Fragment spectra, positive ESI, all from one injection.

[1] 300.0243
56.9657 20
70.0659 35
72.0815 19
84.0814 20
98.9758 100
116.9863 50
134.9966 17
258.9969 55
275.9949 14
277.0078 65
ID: Probably not a sample metabolite as such: calcium adduct ion, CaC6H14NO10+. Energy setting: 27.5.

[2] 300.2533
55.0551 3 C4H7+
58.0660 4 C3H8N+
67.0550 3 C5H7+
69.0706 2 C5H9+
81.0705 4 C6H9+
84.0814 9 C5H10N+
95.0860 4 C7H11+
264.2323 3 C17H30NO+
282.2426 29 C17H32NO2+
300.2531 100 C17H34NO3+ precursor
ID: Ion C17H34NO3+, likely [M+H]+ of C17H33NO3; structure open. Energy setting: 27.5.

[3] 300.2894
57.0344 5 C3H5O+
57.0708 16 C4H9+
67.0551 5 C5H7+
71.0863 16 C5H11+
72.0816 23 C4H10N+
81.0706 25 C6H9+
141.1273 11 C9H17O+
237.2216 6 C16H29O+
282.2792 58 C18H36NO+
300.2896 100 C18H38NO2+ precursor
ID: Ion C18H38NO2+, likely [M+H]+ of C18H37NO2; structure open. Energy setting: 27.5.

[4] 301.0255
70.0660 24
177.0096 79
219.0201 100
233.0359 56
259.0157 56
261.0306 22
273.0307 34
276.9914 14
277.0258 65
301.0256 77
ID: Neutral losses: CO to 273.0307, C2H2O to 259.0157. Candidate ion formulas, none certain: C11H11Cl2N4O2+ (score 0.59, explains 63%). If right, neutral C11H10Cl2N4O2, [M+H]+. If C11H11Cl2N4O2+: peaks explained: 273.0307 C10H11Cl2N4O+, 259.0157 C9H9Cl2N4O+, 219.0201 C7H9Cl2N4+, 70.0660 C4H8N+. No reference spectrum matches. Energy setting: 27.5.

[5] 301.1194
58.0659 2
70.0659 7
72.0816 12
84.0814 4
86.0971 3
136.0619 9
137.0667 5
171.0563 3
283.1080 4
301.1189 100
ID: Low-mass fragments fit 136.0619 C5H6N5+, 86.0971 C5H12N+, 84.0814 C5H10N+. Often a marker: 136.0619 (protonated adenine), 86.0971 (leucine or isoleucine immonium), 84.0814 (lysine or pipecolate immonium); isomers are possible. Formula: undetermined. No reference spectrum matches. Energy setting: 27.5.

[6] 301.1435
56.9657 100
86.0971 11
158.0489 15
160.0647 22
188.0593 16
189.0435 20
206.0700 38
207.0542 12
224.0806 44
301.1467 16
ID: Probably not a sample metabolite as such: calcium adduct ion, CaC12H25N2O4+. Energy setting: 27.5.

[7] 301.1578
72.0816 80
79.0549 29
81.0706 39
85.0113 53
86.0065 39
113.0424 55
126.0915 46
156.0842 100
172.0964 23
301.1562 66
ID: Low-mass fragments fit 126.0915 C7H12NO+, 81.0706 C6H9+, 79.0549 C6H7+. Formula: undetermined. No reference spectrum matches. Energy setting: 27.5.

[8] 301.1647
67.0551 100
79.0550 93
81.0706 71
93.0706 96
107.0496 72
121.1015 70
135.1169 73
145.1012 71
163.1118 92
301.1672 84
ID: Neutral losses: C6H12O6 to 121.1015. Low-mass fragments fit 163.1118 C11H15O+, 135.1169 C10H15+, 121.1015 C9H13+, 107.0496 C7H7O+, 93.0706 C7H9+. Formula: undetermined. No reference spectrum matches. Energy setting: 27.5.

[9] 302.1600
58.0660 26
81.0705 8 C6H9+
85.0291 31 C4H5O2+
86.0971 100
132.1019 10
143.1180 65
145.0496 15 C6H9O4+
171.1130 15
266.2113 13
284.2219 20
ID: Tentative composition C14H24NO6+. The call may need more than this one scan. Energy setting: 27.5.

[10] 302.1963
72.0816 2
84.0815 4 C5H10N+
86.0971 13 C5H12N+
108.0811 10 C7H10N+
126.0915 17 C7H12NO+
128.1071 2
144.1019 100 C7H14NO2+
145.1054 2
199.1807 2
302.1959 45 C15H28NO5+ precursor
ID: Ion C15H28NO5+, likely [M+H]+ of C15H27NO5; structure open. Energy setting: 27.5.

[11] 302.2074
58.0660 25 C3H8N+
69.0707 16 C5H9+
70.0659 9 C4H8N+
72.0816 10 C4H10N+
81.0706 10 C6H9+
86.0970 100 C5H12N+
143.1178 13 C7H15N2O+
222.2217 14
224.2010 14
284.2218 31
ID: Tentative composition C14H28N3O4+. Energy setting: 27.5.
Possible structures for C14H27N3O4 [M+H]+ (probability): CC(C)CC(N)C(=O)NCC(=O)NC(CC(C)C)C(=O)O (14%); Ile-Gly-Leu, CCC(C)C(N)C(=O)NCC(=O)NC(CC(C)C)C(=O)O (6%); Ile-Gly-Ile, CCC(C)C(N)C(=O)NCC(=O)NC(C(=O)O)C(C)CC (5%); Leu-Gly-Ile, CCC(C)C(NC(=O)CNC(=O)C(N)CC(C)C)C(=O)O (5%); Gly-Ile-Leu, CCC(C)C(NC(=O)CN)C(=O)NC(CC(C)C)C(=O)O (5%); none of these (65%)

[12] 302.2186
70.0659 67 C4H8N+
72.0815 20 C4H10N+
84.0814 37 C5H10N+
86.0971 100 C5H12N+
110.0716 17 C5H8N3+
128.1072 37 C7H14NO+
130.0865 29 C6H12NO2+
144.1020 72 C7H14NO2+
172.1081 39 C7H14N3O2+
302.2195 94 C13H28N5O3+ precursor
ID: Tentative composition C13H28N5O3+. Likely class: Carboxylic acids and derivatives. Energy setting: 27.5.

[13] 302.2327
67.0551 16 C5H7+
70.0659 14 C4H8N+
81.0706 17 C6H9+
86.0971 34 C5H12N+
95.0861 13 C7H11+
143.1180 17
222.2215 11 C15H28N+
266.2115 15 C16H28NO2+
284.2220 52 C16H30NO3+
302.2326 100 C16H32NO4+ precursor
ID: Ion C16H32NO4+, likely [M+H]+ of C16H31NO4; structure open. Energy setting: 27.5.

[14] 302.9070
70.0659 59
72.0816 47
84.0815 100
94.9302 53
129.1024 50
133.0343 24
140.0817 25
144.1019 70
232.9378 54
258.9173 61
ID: Neutral losses: CO2 to 258.9173. Low-mass fragments fit 84.0815 C5H10N+. Often a marker: 84.0815 (lysine or pipecolate immonium); isomers are possible. Formula: undetermined. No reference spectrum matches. Energy setting: 27.5.

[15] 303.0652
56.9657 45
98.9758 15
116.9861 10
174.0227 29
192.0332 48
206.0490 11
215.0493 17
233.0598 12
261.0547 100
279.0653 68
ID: Probably not a sample metabolite as such: calcium adduct ion, CaC13H15N2O4+. Energy setting: 27.5.

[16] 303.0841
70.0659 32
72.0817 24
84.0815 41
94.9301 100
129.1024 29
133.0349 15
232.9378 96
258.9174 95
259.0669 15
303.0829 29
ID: Low-mass fragments fit 129.1024 C6H13N2O+, 84.0815 C5H10N+. Often a marker: 84.0815 (lysine or pipecolate immonium); isomers are possible. Formula: undetermined. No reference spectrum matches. Energy setting: 27.5.

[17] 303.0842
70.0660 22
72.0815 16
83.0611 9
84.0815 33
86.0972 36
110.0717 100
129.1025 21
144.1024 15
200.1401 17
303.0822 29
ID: Low-mass fragments fit 144.1024 C7H14NO2+, 129.1025 C6H13N2O+, 110.0717 C5H8N3+, 83.0611 C4H7N2+. Often a marker: 110.0717 (histidine immonium); isomers are possible. Formula: undetermined. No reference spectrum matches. Energy setting: 27.5.

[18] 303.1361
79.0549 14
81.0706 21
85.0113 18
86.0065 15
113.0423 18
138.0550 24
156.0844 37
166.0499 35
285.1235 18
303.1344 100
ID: Low-mass fragments fit 138.0550 C7H8NO2+, 81.0706 C6H9+, 79.0549 C6H7+. Formula: undetermined. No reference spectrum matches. Energy setting: 27.5.

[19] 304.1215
67.0551 21 C5H7+
72.0816 33 C4H10N+
74.0607 23 C3H8NO+
95.0860 19 C7H11+
111.0442 22 C6H7O2+
120.0118 19 C3H6NO2S+
123.0807 100 C8H11O+
155.1068 46 C9H15O2+
188.0730 25
286.2011 18
ID: Ion C13H22NO5S+, likely [M+H]+ of C13H21NO5S; structure open. Energy setting: 27.5.

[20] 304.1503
56.0504 14 C3H6N+
58.0661 17 C3H8N+
70.0660 33 C4H8N+
72.0816 20 C4H10N+
86.0607 18 C4H8NO+
114.0553 56 C5H8NO2+ (piece *CN1CCC1C(=O)O)
144.1020 10 C7H14NO2+
185.0922 100 C8H13N2O3+
286.1396 45 C12H20N3O5+
286.2011 16
ID: [M+H]+ of C12H21N3O6, probably Nicotianamine, NC(CCNC(CCN1CCC1C(=O)O)C(=O)O)C(=O)O. Energy setting: 27.5.
Possible structures for C12H21N3O6 [M+H]+ (probability): Nicotianamine, NC(CCNC(CCN1CCC1C(=O)O)C(=O)O)C(=O)O (71%); none of these (29%)

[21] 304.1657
55.0551 14 C4H7+
58.0660 11 C3H8N+
72.0816 100 C4H10N+
132.0809 15 C9H10N+
144.0809 14 C10H10N+
146.0601 30 C9H8NO+
159.0917 24 C10H11N2+
188.0707 65 C11H10NO2+
205.0973 50 C11H13N2O2+
287.1390 9 C16H19N2O3+
ID: Likely Val-trp, CC(C)C(N)C(=O)NC(Cc1c[nH]c2ccccc12)C(=O)O or a close isomer (C16H21N3O3, [M+H]+). Likely class: Carboxylic acids and derivatives. Energy setting: 27.5.
Possible structures for C16H21N3O3 [M+H]+ (probability): Val-trp, CC(C)C(N)C(=O)NC(Cc1c[nH]c2ccccc12)C(=O)O (86%); none of these (14%)

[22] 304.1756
58.0660 25 C3H8N+
70.0660 42 C4H8N+
72.0816 68 C4H10N+
86.0971 35 C5H12N+
102.0918 100 C5H12NO+
111.0445 19 C6H7O2+
143.1181 25
185.0922 32
286.2008 35
304.1747 90 C14H26NO6+ precursor
ID: Tentative composition C14H26NO6+. Energy setting: 27.5.

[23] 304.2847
56.0504 12 C3H6N+
57.0708 9 C4H9+
58.0660 7 C3H8N+
60.0452 10 C2H6NO+
74.0608 13 C3H8NO+
88.0763 45 C4H10NO+
118.0865 8 C5H12NO2+
122.0814 7 C4H12NO3+
256.2635 39 C16H34NO+
304.2845 100 C17H38NO3+ precursor
ID: [M+H]+ of C17H37NO3; a weak lead is N,N-bis(2-hydroxyethyl)tridecan-1-amine oxide, CCCCCCCCCCCCC[N+]([O-])(CCO)CCO or something close to it. Likely class: Organonitrogen compounds. Energy setting: 27.5.
Possible structures for C17H37NO3 [M+H]+ (probability): N,N-bis(2-hydroxyethyl)tridecan-1-amine oxide, CCCCCCCCCCCCC[N+]([O-])(CCO)CCO (55%); none of these (45%)

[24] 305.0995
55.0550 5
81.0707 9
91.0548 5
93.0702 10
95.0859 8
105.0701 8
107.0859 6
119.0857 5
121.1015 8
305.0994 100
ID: Low-mass fragments fit 121.1015 C9H13+, 119.0857 C9H11+, 107.0859 C8H11+, 105.0701 C8H9+, 95.0859 C7H11+, 93.0702 C7H9+, 91.0548 C7H7+. Often a marker: 91.0548 (benzyl or tropylium); isomers are possible. Formula: undetermined. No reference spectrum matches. Energy setting: 27.5.

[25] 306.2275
58.0660 36 C3H8N+
74.0608 43 C3H8NO+
84.0814 17 C5H10N+
146.0600 41
188.0707 69
205.0973 36
210.1854 17 C13H24NO+
270.2065 25 C15H28NO3+
288.2169 38 C15H30NO4+
306.2274 100 C15H32NO5+ precursor
ID: Tentative composition C15H32NO5+. Energy setting: 27.5.

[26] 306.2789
55.0551 8 C4H7+
67.0550 11 C5H7+
69.0707 9 C5H9+
79.0550 3 C6H7+
81.0706 9 C6H9+
83.0862 3 C6H11+
95.0861 6 C7H11+
98.0605 17 C5H8NO+
112.0759 3 C6H10NO+
306.2790 100 C20H36NO+ precursor
ID: Ion C20H36NO+, likely [M+H]+ of C20H35NO; structure open. Energy setting: 27.5.
Possible structures for C20H35NO [M+H]+ (probability): 2-[(8Z,11Z)-heptadeca-8,11-dienyl]-4,5-dihydro-1,3-oxazole, CCCCCC=CCC=CCCCCCCCC1=NCCO1 (49%); none of these (51%)

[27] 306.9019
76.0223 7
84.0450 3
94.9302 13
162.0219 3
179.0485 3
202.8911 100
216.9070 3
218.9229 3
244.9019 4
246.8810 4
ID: Reads as inorganic or metal-containing ion. Energy setting: 27.5.

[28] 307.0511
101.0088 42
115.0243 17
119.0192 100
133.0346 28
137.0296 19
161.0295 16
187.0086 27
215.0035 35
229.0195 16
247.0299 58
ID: Neutral losses: C2H4O2 to 247.0299. Formula: undetermined. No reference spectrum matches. Energy setting: 27.5.

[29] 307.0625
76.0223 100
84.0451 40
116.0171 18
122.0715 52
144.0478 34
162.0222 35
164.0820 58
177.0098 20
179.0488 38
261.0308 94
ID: Low-mass fragments fit 122.0715 C6H8N3+, 84.0451 C4H6NO+. Often a marker: 84.0451 (glutamate or glutamine fragment); isomers are possible. Formula: undetermined. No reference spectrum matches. Energy setting: 27.5.

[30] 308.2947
55.0552 19 C4H7+
67.0551 63 C5H7+
70.0659 16 C4H8N+
79.0548 24 C6H7+
81.0706 34 C6H9+
93.0704 22 C7H9+
95.0861 33 C7H11+
107.0860 14 C8H11+
290.2845 100 C20H36N+
308.2948 52 C20H38NO+ precursor
ID: Tentatively the lipid SPB 20:3;O (C20H37NO, [M+H]+). Energy setting: 27.5.

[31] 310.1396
60.0453 20 C2H6NO+
84.0814 32 C5H10N+
87.0559 10 C3H7N2O+
120.0810 100 C8H10N+
136.0758 38 C8H10NO+
144.0807 14 C10H10N+
162.0913 13 C10H12NO+
166.0864 10 C9H12NO2+
193.0972 18 C10H13N2O2+
207.1128 69 C11H15N2O2+
ID: Likely Ser-Phe-Gly, NC(CO)C(=O)NC(Cc1ccccc1)C(=O)NCC(=O)O or a close isomer (C14H19N3O5, [M+H]+). Likely class: Polypeptides. Energy setting: 27.5.
Possible structures for C14H19N3O5 [M+H]+ (probability): Ser-Phe-Gly, NC(CO)C(=O)NC(Cc1ccccc1)C(=O)NCC(=O)O (70%); none of these (30%)

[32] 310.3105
55.0551 15 C4H7+
67.0551 24 C5H7+
69.0707 17 C5H9+
70.0660 14 C4H8N+
81.0706 21 C6H9+
95.0861 20 C7H11+
109.1015 9 C8H13+
292.2999 100 C20H38N+
293.3029 8
310.3104 29 C20H40NO+ precursor
ID: Ion formula C20H40NO+; adduct and structure open. Energy setting: 27.5.
Possible structures for C20H39NO [M+H]+ (probability): 2-aminoicos-11-en-3-one, CCCCCCCCC=CCCCCCCCC(=O)C(C)N (16%); none of these (84%)

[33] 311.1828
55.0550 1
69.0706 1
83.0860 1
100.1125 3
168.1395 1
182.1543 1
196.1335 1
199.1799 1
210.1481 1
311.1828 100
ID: Low-mass fragments fit 100.1125 C6H14N+, 83.0860 C6H11+. Formula: undetermined. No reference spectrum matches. Energy setting: 27.5.

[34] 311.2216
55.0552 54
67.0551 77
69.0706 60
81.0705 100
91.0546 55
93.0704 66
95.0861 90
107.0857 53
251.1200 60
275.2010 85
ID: Neutral losses: 2 H2O to 275.2010. Low-mass fragments fit 107.0857 C8H11+, 95.0861 C7H11+, 93.0704 C7H9+, 91.0546 C7H7+, 81.0705 C6H9+. Often a marker: 91.0546 (benzyl or tropylium); isomers are possible. Formula: undetermined. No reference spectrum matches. Energy setting: 27.5.
